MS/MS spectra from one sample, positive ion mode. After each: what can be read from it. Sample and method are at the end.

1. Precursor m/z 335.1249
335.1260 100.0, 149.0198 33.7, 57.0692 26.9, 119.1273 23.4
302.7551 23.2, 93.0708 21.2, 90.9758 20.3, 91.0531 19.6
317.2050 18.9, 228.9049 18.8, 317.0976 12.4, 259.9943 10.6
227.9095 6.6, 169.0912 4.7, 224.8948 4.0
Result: Tentatively Benzyl butyl phthalate, CCCCOC(=O)c1ccccc1C(=O)OCc1ccccc1 or a related isomer (C19H20O4, [M+Na]+).

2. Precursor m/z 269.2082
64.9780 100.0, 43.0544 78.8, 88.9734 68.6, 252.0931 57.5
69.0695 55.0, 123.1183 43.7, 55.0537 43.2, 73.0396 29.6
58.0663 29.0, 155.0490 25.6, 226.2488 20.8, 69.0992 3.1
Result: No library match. No formula scored well. Small ions: 69.0695 C5H9+, 55.0537 C4H7+, 43.0544 C3H7+.

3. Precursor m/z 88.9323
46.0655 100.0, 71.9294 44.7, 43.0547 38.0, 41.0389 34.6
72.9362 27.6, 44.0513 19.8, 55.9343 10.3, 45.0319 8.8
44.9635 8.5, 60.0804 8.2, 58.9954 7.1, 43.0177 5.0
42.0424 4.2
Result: Likely iron adduct ion: FeHO2+.

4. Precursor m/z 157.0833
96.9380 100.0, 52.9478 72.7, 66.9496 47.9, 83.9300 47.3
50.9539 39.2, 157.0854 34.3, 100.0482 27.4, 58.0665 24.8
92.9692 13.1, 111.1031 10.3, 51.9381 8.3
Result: Reads as inorganic or metal-containing ion.

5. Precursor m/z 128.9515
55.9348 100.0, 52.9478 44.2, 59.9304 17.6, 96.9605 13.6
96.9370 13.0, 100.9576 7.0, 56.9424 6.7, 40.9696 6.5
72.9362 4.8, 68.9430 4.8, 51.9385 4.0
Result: Reads as inorganic or metal-containing ion.

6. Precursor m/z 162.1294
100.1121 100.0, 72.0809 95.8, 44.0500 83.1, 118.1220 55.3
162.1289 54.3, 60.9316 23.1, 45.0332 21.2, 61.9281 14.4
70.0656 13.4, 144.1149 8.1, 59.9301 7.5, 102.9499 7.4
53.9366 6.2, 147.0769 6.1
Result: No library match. No formula scored well. Small ions: 100.1121 C6H14N+, 72.0809 C4H10N+, 70.0656 C4H8N+, 44.0500 C2H6N+.

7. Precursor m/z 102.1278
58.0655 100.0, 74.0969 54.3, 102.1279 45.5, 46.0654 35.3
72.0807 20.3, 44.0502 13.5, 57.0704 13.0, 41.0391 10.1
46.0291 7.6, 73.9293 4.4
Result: Likely Triethylamine, CCN(CC)CC (C6H15N, [M+H]+). Class: Organonitrogen compounds.
Assigned peaks: m/z 41.0391 C3H5+ loss of C3H11N | m/z 44.0502 C2H6N+ loss of C4H10 | m/z 46.0654 C2H8N+ loss of C4H8 | m/z 57.0704 C4H9+ loss of C2H7N | m/z 58.0655 C3H8N+ loss of C3H8 | m/z 72.0807 C4H10N+ loss of C2H6 | m/z 74.0969 C4H12N+ loss of C2H4 | m/z 102.1279 precursor
Candidates for C6H15N [M+H]+, with the chance of each: Triethylamine, CCN(CC)CC: 0.80 | other: 0.20

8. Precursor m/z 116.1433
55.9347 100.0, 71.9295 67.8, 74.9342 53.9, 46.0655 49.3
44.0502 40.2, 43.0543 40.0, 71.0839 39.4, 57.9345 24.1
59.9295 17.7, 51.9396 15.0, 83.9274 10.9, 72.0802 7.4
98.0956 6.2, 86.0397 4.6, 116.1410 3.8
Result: Likely formula C7H17N ([M+H]+, ion C7H18N+). Some main peaks are unassigned, so the spectrum may be mixed.

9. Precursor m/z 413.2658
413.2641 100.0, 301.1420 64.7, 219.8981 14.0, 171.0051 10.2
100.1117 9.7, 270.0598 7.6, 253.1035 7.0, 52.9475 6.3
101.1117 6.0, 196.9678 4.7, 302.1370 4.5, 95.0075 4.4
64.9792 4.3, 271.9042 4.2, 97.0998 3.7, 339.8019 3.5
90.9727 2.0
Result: Tentatively Diisooctyl phthalate, CC(C)CCCCCOC(=O)c1ccccc1C(=O)OCCCCCC(C)C or a related isomer (C24H38O4, [M+Na]+). Class: Benzene and substituted derivatives.
Assigned peaks: m/z 301.1420 C16H22NaO4+ | m/z 413.2641 precursor
Candidates for C24H38O4 [M+Na]+, with the chance of each: Dioctyl Phthalate, CCCCCCCCOC(=O)c1ccccc1C(=O)OCCCCCCCC: 0.11 | Diisooctyl phthalate, CC(C)CCCCCOC(=O)c1ccccc1C(=O)OCCCCCC(C)C: 0.07 | CCCCCCC(C)OC(=O)c1ccccc1C(=O)OC(C)CCCCCC: 0.04 | other: 0.78

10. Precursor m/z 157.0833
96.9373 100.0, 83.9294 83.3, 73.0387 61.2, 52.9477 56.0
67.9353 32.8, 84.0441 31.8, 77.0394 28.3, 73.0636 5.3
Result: Reads as inorganic or metal-containing ion.

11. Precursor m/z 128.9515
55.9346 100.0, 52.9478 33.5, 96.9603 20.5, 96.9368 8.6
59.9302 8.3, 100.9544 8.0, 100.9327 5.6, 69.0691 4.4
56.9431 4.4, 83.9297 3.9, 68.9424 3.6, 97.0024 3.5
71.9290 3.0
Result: Reads as inorganic or metal-containing ion.

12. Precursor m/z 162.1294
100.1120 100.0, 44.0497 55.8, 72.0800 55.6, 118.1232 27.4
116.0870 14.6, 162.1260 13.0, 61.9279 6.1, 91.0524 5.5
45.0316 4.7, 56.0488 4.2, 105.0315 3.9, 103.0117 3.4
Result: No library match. No formula scored well. Losses from the precursor: C2H6O to 116.0870. Small ions: 100.1120 C6H14N+, 72.0800 C4H10N+, 44.0497 C2H6N+.

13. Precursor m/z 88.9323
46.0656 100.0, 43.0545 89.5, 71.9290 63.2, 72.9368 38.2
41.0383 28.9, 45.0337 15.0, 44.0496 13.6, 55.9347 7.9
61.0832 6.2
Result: Likely iron adduct ion: FeHO2+.

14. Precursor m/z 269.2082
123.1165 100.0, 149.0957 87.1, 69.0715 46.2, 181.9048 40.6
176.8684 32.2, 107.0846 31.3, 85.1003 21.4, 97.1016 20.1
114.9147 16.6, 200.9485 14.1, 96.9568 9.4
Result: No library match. No formula scored well. Small ions: 107.0846 C8H11+, 85.1003 C6H13+.

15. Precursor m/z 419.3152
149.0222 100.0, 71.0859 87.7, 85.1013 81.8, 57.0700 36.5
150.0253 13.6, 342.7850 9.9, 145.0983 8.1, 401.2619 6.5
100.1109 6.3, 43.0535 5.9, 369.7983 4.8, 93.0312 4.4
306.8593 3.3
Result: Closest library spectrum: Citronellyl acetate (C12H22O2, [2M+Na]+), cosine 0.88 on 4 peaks; too weak to name it. Formula candidates: C26H43O4+ (54% of fragment height). Under C26H43O4+: fragments: 149.0222 C8H5O3+, 85.1013 C6H13+, 71.0859 C5H11+, 57.0700 C4H9+, 43.0535 C3H7+.

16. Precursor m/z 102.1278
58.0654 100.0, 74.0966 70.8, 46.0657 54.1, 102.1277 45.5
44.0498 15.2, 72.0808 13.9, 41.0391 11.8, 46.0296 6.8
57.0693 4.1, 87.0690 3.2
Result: Likely Triethylamine, CCN(CC)CC (C6H15N, [M+H]+). Class: Organonitrogen compounds.
Assigned peaks: m/z 41.0391 C3H5+ loss of C3H11N | m/z 44.0498 C2H6N+ loss of C4H10 | m/z 46.0657 C2H8N+ loss of C4H8 | m/z 57.0693 C4H9+ loss of C2H7N | m/z 58.0654 C3H8N+ loss of C3H8 | m/z 72.0808 C4H10N+ loss of C2H6 | m/z 74.0966 C4H12N+ loss of C2H4 | m/z 102.1277 precursor
Candidates for C6H15N [M+H]+, with the chance of each: Triethylamine, CCN(CC)CC: 0.80 | other: 0.20

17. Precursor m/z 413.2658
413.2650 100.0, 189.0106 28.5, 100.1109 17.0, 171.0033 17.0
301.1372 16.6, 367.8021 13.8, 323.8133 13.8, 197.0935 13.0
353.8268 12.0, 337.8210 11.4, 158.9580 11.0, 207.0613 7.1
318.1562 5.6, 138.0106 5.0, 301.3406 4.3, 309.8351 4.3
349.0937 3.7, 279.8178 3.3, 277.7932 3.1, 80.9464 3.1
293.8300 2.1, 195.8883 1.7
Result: The ion is C24H38NaO4+. Some main peaks are unassigned, so the spectrum may be mixed.

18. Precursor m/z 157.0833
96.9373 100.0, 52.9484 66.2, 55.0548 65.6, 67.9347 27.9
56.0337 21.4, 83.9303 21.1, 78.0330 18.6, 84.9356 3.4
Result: Reads as inorganic or metal-containing ion.

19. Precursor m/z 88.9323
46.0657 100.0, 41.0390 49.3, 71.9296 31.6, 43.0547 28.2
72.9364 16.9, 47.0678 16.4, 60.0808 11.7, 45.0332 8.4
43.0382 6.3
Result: Likely iron adduct ion: FeHO2+.

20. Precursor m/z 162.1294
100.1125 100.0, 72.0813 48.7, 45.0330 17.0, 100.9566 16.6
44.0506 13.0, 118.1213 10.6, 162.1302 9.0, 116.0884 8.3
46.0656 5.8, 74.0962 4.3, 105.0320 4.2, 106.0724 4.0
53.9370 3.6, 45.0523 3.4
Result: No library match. No formula scored well.

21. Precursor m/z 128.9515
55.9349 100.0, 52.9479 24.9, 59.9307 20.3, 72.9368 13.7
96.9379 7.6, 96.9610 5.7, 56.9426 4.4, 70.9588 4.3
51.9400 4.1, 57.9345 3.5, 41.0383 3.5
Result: Reads as inorganic or metal-containing ion.

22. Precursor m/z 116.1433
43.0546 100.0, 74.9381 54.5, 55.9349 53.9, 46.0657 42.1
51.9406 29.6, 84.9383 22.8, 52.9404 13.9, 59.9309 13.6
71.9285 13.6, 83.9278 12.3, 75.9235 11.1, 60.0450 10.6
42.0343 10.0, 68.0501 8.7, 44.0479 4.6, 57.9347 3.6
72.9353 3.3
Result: Likely formula C7H17N ([M+H]+, ion C7H18N+). Some main peaks are unassigned, so the spectrum may be mixed.

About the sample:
Source: Homo sapiens
MS platform: 6545 Q-TOF LC/MS
Project: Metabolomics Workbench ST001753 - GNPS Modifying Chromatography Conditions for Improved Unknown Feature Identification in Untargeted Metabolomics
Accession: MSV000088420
